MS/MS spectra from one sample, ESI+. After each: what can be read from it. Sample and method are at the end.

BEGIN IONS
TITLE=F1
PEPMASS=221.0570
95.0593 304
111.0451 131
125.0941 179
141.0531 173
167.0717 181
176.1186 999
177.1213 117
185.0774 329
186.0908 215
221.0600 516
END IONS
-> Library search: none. No formula scored well. By mass alone: 95.0593 C5H7N2+. RT 33 s.

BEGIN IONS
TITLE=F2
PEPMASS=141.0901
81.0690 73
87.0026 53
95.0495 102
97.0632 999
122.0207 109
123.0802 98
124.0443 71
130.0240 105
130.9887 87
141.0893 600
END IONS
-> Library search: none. No formula scored well. By mass alone: 123.0802 C8H11O+, 95.0495 C6H7O+, 81.0690 C6H9+. RT 33 s.

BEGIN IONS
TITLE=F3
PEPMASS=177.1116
84.9684 33
95.0841 75
97.0642 396 C6H9O+
123.0799 103 C8H11O+
141.0544 75
141.0906 999 C8H13O2+
142.0885 42
159.0753 34
159.1023 70
177.1111 59 precursor
END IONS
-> Likely formula C8H16O4 ([M+H]+, ion C8H17O4+). This scan alone may not settle the call. (p = 0.86). RT 34 s.

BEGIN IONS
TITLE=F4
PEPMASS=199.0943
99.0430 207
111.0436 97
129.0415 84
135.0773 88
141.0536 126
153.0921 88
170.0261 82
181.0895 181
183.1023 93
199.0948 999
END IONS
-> Best ion formula, uncertain: C8H16NaO4+. This scan alone may not settle the call. RT 35 s.

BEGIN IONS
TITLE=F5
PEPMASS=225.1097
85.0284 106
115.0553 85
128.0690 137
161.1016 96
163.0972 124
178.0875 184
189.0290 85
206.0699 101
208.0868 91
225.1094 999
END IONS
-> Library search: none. No formula scored well. By mass alone: 163.0972 C8H11N4+, 85.0284 C4H5O2+. RT 36 s.

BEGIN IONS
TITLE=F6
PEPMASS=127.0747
81.0686 153
84.9581 46
85.0285 243 C4H5O2+
85.0558 106
99.0797 381 C6H11O+
109.0609 99
127.0748 999 precursor
END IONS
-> Likely formula C7H10O2 ([M+H]+, ion C7H11O2+). (p = 0.72). RT 38 s.

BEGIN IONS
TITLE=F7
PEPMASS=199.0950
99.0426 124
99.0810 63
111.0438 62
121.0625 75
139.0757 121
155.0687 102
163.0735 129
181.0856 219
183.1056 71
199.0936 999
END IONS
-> Best ion formula, uncertain: C8H16NaO4+. This scan alone may not settle the call. RT 39 s.

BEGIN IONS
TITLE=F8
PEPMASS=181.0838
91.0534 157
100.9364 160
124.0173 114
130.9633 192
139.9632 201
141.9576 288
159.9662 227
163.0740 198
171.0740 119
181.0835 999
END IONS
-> Best ion formula, uncertain: C8H14NaO3+. This ion alone may not settle the call. RT 39 s.

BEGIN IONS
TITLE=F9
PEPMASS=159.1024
95.0861 101 C7H11+
97.0629 409
113.0593 91 C6H9O2+
113.0938 79
123.0772 81
132.0304 45
139.0277 52
141.0527 303
141.0897 999 C8H13O2+
159.1015 121 precursor
END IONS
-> Best ion formula, uncertain: C8H15O3+. This scan alone may not settle the call. (p = 0.74). RT 40 s.

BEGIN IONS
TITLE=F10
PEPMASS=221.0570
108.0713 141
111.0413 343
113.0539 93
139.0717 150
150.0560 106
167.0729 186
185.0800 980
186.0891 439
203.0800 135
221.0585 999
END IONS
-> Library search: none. No formula scored well. Precursor loses HCl to 185.0800. RT 40 s.

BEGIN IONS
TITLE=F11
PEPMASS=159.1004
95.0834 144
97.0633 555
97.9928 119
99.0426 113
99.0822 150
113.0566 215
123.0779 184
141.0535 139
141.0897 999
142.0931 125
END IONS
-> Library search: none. No formula scored well. Precursor loses H2O to 141.0897, 2 H2O to 123.0779, CH2O2 + H2O to 95.0834. RT 41 s.

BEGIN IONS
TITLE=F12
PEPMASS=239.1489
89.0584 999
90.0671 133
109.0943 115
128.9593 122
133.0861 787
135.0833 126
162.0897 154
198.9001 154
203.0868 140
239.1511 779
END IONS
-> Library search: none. No formula scored well. By mass alone: 133.0861 C6H13O3+. Possible markers: 133.0861 (polyethylene glycol unit). RT 44 s.

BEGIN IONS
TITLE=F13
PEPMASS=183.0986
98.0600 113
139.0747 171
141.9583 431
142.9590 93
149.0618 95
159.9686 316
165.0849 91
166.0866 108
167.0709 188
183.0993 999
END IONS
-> Likely inorganic or metal-containing ion. This scan alone may not settle the call. (p = 0.78). RT 45 s.

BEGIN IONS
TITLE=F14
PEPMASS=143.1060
83.0480 70 C5H7O+
83.0848 69 C6H11+
85.0656 110
97.1012 117 C7H13+
100.9448 30
107.0854 230 C8H11+
111.0456 47
124.0377 42
125.0960 423 C8H13O+
143.1064 999 precursor
END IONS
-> Likely formula C8H14O2 ([M+H]+, ion C8H15O2+). This scan alone may not settle the call. (p = 0.72). RT 46 s.
Candidates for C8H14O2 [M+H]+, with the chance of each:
  CCCC1CCCC(=O)O1 25%
  gamma-Octanolactone, CCCCC1CCC(=O)O1 7%
  4-butyl-2-methylidene-1,3-dioxolane, C=C1OCC(CCCC)O1 5%
  none of these 63%

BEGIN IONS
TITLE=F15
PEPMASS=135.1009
89.0594 746 C4H9O2+
91.0727 98
91.9461 57
97.9894 60
98.0686 63
113.9648 70
117.0893 89
119.0341 63
132.0453 89
135.1010 999 precursor
END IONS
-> Likely formula C6H14O3 ([M+H]+, ion C6H15O3+). This scan alone may not settle the call. (p = 0.87). RT 46 s.
Candidates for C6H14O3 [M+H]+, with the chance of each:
  2-(2-Ethoxyethoxy)ethanol, CCOCCOCCO 29%
  none of these 71%

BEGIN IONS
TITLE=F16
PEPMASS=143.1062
83.0851 35 C6H11+
85.0639 174 C5H9O+
86.0682 41
90.9501 16
97.1035 102
100.9515 16
107.0853 192 C8H11+
122.0297 21
125.0957 531 C8H13O+
143.1055 999 precursor
END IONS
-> Likely formula C8H14O2 ([M+H]+, ion C8H15O2+). This scan alone may not settle the call. (p = 0.91). RT 46 s.
Candidates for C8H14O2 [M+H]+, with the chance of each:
  CCCC1CCCC(=O)O1 7%
  gamma-Octanolactone, CCCCC1CCC(=O)O1 3%
  4-hydroxy-6-methylhept-3-en-2-one, CC(=O)C=C(O)CC(C)C 3%
  none of these 87%

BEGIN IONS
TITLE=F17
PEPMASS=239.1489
89.0597 982 C4H9O2+
125.0950 149 C8H13O+
133.0864 999 C6H13O3+
167.9637 132
168.0981 128
177.1105 287
195.0450 132
208.0675 138
222.1101 348
239.1493 952 precursor
END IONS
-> Tentatively pentaethylene glycol, OCCOCCOCCOCCOCCO or a related isomer (C10H22O6, [M+H]+). (p = 0.62). RT 46 s.
Candidates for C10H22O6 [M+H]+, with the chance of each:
  pentaethylene glycol, OCCOCCOCCOCCOCCO 43%
  none of these 57%

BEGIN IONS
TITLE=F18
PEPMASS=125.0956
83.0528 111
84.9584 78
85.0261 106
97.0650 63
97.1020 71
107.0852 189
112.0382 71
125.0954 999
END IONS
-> The ion is C8H13O+. This scan alone may not settle the call. RT 47 s.

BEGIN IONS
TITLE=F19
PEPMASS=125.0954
81.0530 64
97.0648 165 C6H9O+
105.0661 49
107.0852 570 C8H11+
125.0968 999 precursor
END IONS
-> Likely formula C8H12O ([M+H]+, ion C8H13O+). This scan alone may not settle the call. (p = 0.79). RT 47 s.

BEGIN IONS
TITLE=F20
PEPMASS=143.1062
83.0482 25 C5H7O+
83.0841 50
85.0636 139 C5H9O+
97.1004 132 C7H13+
107.0848 146 C8H11+
108.0909 11
125.0954 457 C8H13O+
126.0991 18
143.1064 999 precursor
END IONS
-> Likely formula C8H14O2 ([M+H]+, ion C8H15O2+). (p = 0.79). RT 48 s.

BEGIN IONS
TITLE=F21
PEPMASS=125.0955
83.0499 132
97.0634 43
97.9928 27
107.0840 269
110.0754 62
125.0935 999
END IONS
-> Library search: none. No formula scored well. Precursor loses H2O to 107.0840, C2H4 to 97.0634. RT 48 s.

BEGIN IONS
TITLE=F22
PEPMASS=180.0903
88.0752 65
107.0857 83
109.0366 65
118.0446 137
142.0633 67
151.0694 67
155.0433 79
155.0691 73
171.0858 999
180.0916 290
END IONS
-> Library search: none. No formula scored well. By mass alone: 107.0857 C8H11+, 88.0752 C4H10NO+. RT 48 s.

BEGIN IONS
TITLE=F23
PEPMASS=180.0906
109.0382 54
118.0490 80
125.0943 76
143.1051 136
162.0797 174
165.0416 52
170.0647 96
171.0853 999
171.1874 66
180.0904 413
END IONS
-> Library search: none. No formula scored well. Precursor loses H2O to 162.0797. RT 49 s.

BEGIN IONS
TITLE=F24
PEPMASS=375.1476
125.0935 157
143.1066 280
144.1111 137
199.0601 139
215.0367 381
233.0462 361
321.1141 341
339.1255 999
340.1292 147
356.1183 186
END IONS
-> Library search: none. No formula scored well. Precursor loses 2 H2O to 339.1255, 3 H2O to 321.1141. By mass alone: 143.1066 C8H15O2+. RT 51 s.

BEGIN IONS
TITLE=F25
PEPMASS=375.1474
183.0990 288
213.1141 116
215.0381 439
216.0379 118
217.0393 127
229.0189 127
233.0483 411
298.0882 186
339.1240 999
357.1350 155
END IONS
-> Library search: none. No formula scored well. Precursor loses H2O to 357.1350. RT 52 s.

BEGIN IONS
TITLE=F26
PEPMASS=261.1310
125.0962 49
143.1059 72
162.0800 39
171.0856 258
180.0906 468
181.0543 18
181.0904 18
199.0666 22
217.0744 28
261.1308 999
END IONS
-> The ion is C10H22NaO6+. This ion alone may not settle the call. RT 52 s.

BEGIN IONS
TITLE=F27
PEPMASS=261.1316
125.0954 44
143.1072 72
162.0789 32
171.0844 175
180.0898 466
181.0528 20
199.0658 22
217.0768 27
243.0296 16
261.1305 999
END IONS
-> The ion is C10H22NaO6+. This ion alone may not settle the call. RT 53 s.

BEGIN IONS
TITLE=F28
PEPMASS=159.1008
81.0682 66
85.0167 55
95.0832 93
97.0640 655 C6H9O+
106.9918 51
123.0421 36
123.0814 132
140.0849 34
141.0905 999 C8H13O2+
159.1035 59
END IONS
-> Likely formula C8H14O3 ([M+H]+, ion C8H15O3+). This scan alone may not settle the call. (p = 0.86). RT 53 s.

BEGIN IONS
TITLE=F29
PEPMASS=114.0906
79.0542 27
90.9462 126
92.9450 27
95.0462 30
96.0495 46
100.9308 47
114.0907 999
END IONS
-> Likely inorganic or metal-containing ion. This scan alone may not settle the call. (p = 0.76). RT 53 s.

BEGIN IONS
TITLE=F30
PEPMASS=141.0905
83.0838 45
85.0630 64
97.0635 999 C6H9O+
97.1010 45 C7H13+
109.0413 97
113.9640 56
118.0465 211
125.0958 238
127.0510 131
141.0893 434 precursor
END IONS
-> The ion is C8H13O2+. This scan alone may not settle the call. (p = 0.97). RT 55 s.
